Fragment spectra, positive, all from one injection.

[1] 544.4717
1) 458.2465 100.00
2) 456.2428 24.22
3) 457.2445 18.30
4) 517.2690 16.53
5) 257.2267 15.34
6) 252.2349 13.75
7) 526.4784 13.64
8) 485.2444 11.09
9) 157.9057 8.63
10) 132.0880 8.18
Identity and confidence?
Composition C35H62NO3+; not identified further. This scan alone may not settle the call. Some main peaks are unassigned, so the spectrum may be mixed. RT 1370 s.

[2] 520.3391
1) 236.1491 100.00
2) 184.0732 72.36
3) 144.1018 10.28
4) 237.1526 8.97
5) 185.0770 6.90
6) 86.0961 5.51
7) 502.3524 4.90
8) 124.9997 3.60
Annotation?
Ion C26H51NO7P+, likely [M+H]+ of C26H50NO7P; structure open. RT 1067 s.

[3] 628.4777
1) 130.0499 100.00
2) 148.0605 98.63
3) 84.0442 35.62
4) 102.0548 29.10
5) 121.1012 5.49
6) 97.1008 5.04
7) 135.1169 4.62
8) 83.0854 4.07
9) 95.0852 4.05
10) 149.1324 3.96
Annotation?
Low-mass fragments fit 148.0605 C5H10NO4+, 130.0499 C5H8NO3+, 121.1012 C9H13+, 102.0548 C4H8NO2+, 84.0442 C4H6NO+. RT 1337 s.

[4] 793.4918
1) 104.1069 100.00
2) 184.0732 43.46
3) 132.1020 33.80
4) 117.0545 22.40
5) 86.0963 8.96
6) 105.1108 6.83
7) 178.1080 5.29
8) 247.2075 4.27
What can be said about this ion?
Low-mass fragments fit 132.1020 C6H14NO2+, 117.0545 C5H9O3+, 104.1069 C5H14NO+, 86.0963 C5H12N+. RT 1198 s.

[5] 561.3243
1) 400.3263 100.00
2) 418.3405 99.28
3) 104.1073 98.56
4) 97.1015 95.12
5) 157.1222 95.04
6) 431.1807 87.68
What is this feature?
Tentative composition C26H50NaO11+. This ion alone may not settle the call. RT 1085 s.

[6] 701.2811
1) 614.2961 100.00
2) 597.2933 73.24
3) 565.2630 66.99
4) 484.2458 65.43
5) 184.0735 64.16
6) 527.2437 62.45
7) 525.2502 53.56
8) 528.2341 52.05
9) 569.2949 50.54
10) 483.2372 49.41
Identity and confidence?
Precursor loses C6H8O6 to 525.2502. RT 1147 s.

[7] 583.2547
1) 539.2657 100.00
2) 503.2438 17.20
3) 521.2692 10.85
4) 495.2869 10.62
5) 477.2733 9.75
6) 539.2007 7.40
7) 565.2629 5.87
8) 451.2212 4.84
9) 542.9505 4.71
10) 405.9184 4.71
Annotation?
Precursor loses CO2 to 539.2657. Tentative composition C33H35N4O6+. RT 1139 s.

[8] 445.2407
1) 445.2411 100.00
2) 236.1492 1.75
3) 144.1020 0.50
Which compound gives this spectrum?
Tentative composition C20H38NaO9+. This ion alone may not settle the call. RT 933 s.

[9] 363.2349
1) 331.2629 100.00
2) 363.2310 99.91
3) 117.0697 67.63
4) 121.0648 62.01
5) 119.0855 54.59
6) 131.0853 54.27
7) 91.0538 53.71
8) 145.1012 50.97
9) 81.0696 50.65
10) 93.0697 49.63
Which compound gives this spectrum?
Low-mass fragments fit 131.0853 C10H11+, 121.0648 C8H9O+, 119.0855 C9H11+, 117.0697 C9H9+, 91.0538 C7H7+. Formula candidates: C22H35O2S+ (score 0.86, explains 91%). RT 1275 s.

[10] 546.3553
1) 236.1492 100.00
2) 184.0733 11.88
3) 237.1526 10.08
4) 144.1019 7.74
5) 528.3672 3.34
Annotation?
Composition C28H53NO7P+; not identified further. RT 1090 s.

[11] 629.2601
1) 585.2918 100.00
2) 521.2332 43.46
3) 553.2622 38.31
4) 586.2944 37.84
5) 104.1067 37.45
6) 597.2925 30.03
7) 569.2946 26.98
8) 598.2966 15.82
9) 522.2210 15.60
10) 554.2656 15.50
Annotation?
Low-mass fragments fit 104.1067 C5H14NO+. RT 1144 s.

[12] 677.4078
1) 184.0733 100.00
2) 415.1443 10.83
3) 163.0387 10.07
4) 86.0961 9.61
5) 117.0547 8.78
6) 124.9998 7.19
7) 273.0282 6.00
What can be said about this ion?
Low-mass fragments fit 117.0547 C5H9O3+, 86.0961 C5H12N+. RT 1151 s.

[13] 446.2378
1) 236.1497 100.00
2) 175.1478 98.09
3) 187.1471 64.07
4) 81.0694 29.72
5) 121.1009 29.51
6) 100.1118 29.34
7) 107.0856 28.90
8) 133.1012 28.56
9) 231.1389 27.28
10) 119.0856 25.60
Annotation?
Low-mass fragments fit 133.1012 C10H13+, 121.1009 C9H13+, 107.0856 C8H11+, 100.1118 C6H14N+, 81.0694 C6H9+. RT 922 s.

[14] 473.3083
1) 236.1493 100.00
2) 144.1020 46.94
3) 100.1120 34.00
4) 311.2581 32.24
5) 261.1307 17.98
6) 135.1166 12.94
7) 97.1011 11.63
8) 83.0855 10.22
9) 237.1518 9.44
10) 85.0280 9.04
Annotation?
Low-mass fragments fit 144.1020 C7H14NO2+, 135.1166 C10H15+, 100.1120 C6H14N+, 97.1011 C7H13+, 83.0855 C6H11+. RT 992 s.

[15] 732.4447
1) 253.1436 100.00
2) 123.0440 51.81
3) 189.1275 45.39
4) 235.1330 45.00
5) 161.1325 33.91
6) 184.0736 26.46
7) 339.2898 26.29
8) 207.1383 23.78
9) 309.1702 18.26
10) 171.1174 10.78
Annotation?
Low-mass fragments fit 161.1325 C12H17+, 123.0440 C7H7O2+. RT 1183 s.

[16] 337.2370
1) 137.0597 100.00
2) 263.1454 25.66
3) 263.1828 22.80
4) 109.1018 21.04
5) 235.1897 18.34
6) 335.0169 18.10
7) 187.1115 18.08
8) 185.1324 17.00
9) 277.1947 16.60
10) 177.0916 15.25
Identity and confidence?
Ion C20H33O4+, likely [M+H]+ of C20H32O4; structure open. RT 1145 s.

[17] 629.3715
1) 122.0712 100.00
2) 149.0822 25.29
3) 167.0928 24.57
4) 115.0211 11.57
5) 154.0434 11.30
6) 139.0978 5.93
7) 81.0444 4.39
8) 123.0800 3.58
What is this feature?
Low-mass fragments fit 167.0928 C7H11N4O+, 149.0822 C7H9N4+, 139.0978 C6H11N4+, 122.0712 C6H8N3+. RT 913 s.

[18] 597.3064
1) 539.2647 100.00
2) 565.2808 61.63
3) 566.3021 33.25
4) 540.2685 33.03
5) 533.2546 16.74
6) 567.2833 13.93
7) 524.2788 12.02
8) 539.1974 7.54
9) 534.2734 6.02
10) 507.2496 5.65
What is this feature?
Precursor loses CH4O to 565.2808. Tentative composition C35H41N4O5+. This ion alone may not settle the call. RT 1339 s.

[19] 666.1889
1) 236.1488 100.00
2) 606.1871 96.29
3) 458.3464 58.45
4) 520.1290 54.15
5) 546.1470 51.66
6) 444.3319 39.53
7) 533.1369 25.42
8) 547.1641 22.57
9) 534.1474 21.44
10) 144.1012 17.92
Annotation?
Precursor loses C5H8O4 to 534.1474. RT 1305 s.

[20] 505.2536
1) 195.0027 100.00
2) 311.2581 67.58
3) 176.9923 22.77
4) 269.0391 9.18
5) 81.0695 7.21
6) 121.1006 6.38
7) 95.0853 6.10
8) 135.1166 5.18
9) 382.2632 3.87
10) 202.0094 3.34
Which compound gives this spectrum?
Probably LPG 16:1, C22H43O9P, as [M+Na]+. RT 1496 s.

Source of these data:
Source given for the study: environmental samples
Acquired on: Q Exactive
Preparation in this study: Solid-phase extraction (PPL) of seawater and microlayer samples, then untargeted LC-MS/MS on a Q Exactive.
This injection: material: total organic matter; setting: seaspray mesocosm; extract: solid-phase extraction (PPL)
Title: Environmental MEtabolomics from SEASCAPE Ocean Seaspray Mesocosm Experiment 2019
